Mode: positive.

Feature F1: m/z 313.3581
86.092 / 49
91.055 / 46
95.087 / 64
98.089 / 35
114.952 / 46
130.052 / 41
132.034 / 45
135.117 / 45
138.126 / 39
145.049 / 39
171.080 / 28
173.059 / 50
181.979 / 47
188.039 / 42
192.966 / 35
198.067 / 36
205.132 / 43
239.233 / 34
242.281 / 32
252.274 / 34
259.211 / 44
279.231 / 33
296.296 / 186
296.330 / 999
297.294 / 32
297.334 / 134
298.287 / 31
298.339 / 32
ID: Likely formula C20H44N2 ([M+H]+, ion C20H45N2+). Class: Organonitrogen compounds. Estimated probability 0.83. Elutes at 6.8 min.
Assigned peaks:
- 296.330 C20H42N+

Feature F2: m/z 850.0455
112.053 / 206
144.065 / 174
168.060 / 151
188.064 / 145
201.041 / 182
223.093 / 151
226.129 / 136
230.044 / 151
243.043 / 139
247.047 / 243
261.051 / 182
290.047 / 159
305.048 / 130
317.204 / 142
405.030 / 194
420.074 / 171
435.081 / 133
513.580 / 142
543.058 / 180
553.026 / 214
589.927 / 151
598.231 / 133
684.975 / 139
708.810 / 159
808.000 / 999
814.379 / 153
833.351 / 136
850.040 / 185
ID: Neutral losses: C3H6 to 808.000. By mass alone: 144.065 C6H10NO3+. Elutes at 2.7 min.

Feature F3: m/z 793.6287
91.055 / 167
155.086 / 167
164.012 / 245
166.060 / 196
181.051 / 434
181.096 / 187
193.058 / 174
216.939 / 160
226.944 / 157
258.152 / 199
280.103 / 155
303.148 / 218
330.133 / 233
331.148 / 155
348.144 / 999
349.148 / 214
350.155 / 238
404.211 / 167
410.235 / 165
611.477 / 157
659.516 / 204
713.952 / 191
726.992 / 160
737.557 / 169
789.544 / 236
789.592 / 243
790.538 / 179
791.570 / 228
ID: By mass alone: 155.086 C12H11+, 91.055 C7H7+. Often a marker: 91.055 (benzyl or tropylium); isomers are possible. Elutes at 12.8 min.

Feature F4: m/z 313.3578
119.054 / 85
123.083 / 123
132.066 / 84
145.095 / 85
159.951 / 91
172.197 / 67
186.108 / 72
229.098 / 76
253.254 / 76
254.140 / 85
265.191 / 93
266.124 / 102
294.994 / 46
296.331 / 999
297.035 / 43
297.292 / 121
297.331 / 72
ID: Ion formula probably C20H45N2+. Class: Organonitrogen compounds. Estimated probability 0.83. Elutes at 7.8 min.
Assigned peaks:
- 296.331 C20H42N+

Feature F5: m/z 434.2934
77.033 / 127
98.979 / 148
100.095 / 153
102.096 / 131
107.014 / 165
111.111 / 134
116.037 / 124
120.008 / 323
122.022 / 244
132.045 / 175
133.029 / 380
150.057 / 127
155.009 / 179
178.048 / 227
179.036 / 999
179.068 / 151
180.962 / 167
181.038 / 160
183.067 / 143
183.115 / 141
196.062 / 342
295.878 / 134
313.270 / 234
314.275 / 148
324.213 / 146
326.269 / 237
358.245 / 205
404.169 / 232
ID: Ion formula probably C22H44NO5S+. Elutes at 7.3 min.

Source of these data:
Study organism: Homo sapiens
Instrument: maXis
Preparation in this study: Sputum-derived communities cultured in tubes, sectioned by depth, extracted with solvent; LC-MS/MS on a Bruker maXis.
Sample: treatment: untreated; material: sputum culture section
Title: 3D WinCF Tubes
